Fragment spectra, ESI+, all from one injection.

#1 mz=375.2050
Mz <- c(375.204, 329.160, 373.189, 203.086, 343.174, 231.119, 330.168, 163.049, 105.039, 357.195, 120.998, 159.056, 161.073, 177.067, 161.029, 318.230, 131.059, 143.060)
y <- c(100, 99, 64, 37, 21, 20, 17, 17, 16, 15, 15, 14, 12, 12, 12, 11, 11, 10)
Losses from the precursor: H2O to 357.195. No confident formula. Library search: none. RT 2.3 min.

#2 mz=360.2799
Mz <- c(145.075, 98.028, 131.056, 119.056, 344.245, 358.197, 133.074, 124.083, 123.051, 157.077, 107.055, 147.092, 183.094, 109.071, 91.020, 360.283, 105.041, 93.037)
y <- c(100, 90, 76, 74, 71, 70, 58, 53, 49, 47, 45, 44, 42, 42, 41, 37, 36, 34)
No confident formula. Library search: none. RT 2.3 min.

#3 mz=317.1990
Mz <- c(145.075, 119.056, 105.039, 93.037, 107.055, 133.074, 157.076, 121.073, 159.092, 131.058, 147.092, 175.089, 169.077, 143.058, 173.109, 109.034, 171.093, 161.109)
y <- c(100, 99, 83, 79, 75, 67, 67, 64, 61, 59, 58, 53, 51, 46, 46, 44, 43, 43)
By mass alone: 157.076 C10H9N2+. No confident formula. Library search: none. RT 2.5 min.

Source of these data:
Source: Sarcophyton glaucum
Instrument: maXis
Run details: material: soft coral tissue, dried; genotype: clade F; extract: dichloromethane-methanol (1:1); method: C18 reverse phase, ESI positive, maXis; latitude and longitude as deposited: 7.27 N, 134.53 E
Dataset: Sarcophyton coral samples from Palau
